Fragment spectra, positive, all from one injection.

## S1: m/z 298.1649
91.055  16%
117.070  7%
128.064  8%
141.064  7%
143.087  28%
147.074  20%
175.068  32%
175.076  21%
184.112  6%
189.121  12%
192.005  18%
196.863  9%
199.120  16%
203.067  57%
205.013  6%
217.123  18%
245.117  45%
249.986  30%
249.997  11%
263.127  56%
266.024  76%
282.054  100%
Tentative composition C15H24NO5+. Much of the strong signal is not assigned to this ion. tR 16.6 min.

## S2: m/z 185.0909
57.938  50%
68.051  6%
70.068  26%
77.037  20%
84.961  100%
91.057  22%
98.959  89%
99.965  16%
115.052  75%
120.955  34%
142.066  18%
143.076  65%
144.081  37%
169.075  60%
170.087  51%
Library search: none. No formula scored well. tR 16.6 min.

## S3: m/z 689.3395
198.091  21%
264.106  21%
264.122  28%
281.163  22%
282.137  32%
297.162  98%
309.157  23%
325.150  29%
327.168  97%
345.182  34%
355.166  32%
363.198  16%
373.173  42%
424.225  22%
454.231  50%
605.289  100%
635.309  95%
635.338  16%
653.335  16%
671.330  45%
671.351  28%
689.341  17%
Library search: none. Candidate ion formulas, none certain: C40H47F2N2O6+ 0.78; C37H50N2NaO9+ 0.11. The first would be C40H46F2N2O6 as [M+H]+. Mass differences fit H2O to 671.330, 3 H2O to 635.309. tR 16.6 min.

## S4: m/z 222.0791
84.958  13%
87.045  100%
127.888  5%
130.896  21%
Tentative composition C8H16NO4S+. (p = 0.86). tR 16.7 min.

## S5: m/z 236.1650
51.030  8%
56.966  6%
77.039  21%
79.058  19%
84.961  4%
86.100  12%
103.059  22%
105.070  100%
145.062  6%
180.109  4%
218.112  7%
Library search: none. Candidate ion formulas, none certain: C14H22NO2+ 0.09. Fragments with one fitting formula: 105.070 C8H9+, 77.039 C6H5+. tR 16.7 min.

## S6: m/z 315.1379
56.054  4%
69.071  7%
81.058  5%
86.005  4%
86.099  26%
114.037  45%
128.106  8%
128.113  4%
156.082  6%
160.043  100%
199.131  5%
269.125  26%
Fragments: 160.043 C6H10NO2S+, 156.082 C11H10N+, 128.106 C7H14NO+, 114.037 C5H8NS+, 86.005 C3H4NS+, 69.071 C5H9+. Tentative composition C14H23N2O4S+. (p = 0.62). tR 16.7 min.
Possible structures for C14H22N2O4S [M+H]+ (probability): Penicillin DF, CCCCCC(=O)NC1C(=O)N2C1SC(C)(C)C2C(=O)O (46%); none of these (54%)

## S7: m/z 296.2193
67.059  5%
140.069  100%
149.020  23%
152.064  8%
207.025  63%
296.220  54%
Tentative composition C15H31NNaO3+. (p = 0.51). tR 16.7 min.

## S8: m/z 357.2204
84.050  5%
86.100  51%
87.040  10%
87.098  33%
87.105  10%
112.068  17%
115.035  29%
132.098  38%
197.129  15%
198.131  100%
Ion formula C17H30N3O5+; adduct and structure open. The selected precursor is its M+1 isotope peak. tR 16.7 min.

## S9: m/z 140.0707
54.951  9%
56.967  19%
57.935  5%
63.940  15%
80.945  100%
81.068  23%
Tentative composition C7H10NO2+. Much of the strong signal is not assigned to this ion. tR 16.9 min.

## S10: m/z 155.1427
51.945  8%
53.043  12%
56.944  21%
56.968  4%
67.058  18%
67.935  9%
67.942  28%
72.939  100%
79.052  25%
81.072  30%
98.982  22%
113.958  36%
Ion C10H19O+, likely [M+H]+ of C10H18O; structure open. Much of the strong signal is not assigned to this ion. tR 16.9 min.

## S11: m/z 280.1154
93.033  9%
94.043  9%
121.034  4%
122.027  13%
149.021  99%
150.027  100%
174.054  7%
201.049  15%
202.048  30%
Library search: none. Candidate ion formulas, none certain: C12H17F3NO3+ 0.22. tR 16.9 min.

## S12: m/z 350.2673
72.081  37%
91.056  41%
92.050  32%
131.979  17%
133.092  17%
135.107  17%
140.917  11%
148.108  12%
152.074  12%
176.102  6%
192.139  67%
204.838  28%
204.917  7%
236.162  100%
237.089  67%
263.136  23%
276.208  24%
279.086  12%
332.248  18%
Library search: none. No formula scored well. Fragments with one fitting formula: 148.108 C5H14N3O2+, 92.050 C6H6N+, 72.081 C4H10N+. tR 16.9 min.

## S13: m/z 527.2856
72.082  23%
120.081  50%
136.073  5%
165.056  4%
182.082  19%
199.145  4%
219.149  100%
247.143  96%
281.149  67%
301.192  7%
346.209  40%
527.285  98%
Tentatively Bilaid B, CC(C)C(NC(=O)C(N)Cc1ccccc1)C(=O)NC(C(=O)NC(Cc1ccc(O)cc1)C(=O)O)C(C)C or a related isomer (C28H38N4O6, [M+H]+). Class: Carboxylic acids and derivatives. (p = 0.64). tR 17.0 min.
Possible structures for C28H38N4O6 [M+H]+ (probability): Bilaid B, CC(C)C(NC(=O)C(N)Cc1ccccc1)C(=O)NC(C(=O)NC(Cc1ccc(O)cc1)C(=O)O)C(C)C (64%); none of these (36%)

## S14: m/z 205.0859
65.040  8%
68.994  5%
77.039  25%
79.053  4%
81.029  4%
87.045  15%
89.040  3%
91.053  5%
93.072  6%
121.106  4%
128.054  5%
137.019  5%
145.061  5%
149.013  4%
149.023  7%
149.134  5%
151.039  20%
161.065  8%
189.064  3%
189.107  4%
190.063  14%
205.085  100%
Fragments: 151.039 C8H7O3+, 149.023 C8H5O3+, 87.045 C4H7O2+, 77.039 C6H5+. Ion C12H13O3+, likely [M+H]+ of C12H12O3; structure open. tR 17.0 min.

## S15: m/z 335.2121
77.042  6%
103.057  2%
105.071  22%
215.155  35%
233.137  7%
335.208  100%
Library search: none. Candidate ion formulas, none certain: C22H27N2O+ 0.56. The first would be C22H26N2O as [M+H]+. Fragments with one fitting formula: 105.071 C8H9+. tR 17.0 min.

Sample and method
Source given for the study: vinegar
Instrument: Agilent 5977B,  TripleTOF5600
Run details: material: commercial vinegar
Study: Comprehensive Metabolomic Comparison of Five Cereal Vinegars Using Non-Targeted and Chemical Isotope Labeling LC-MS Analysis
Keywords: GC-MS, LC-MS
MassIVE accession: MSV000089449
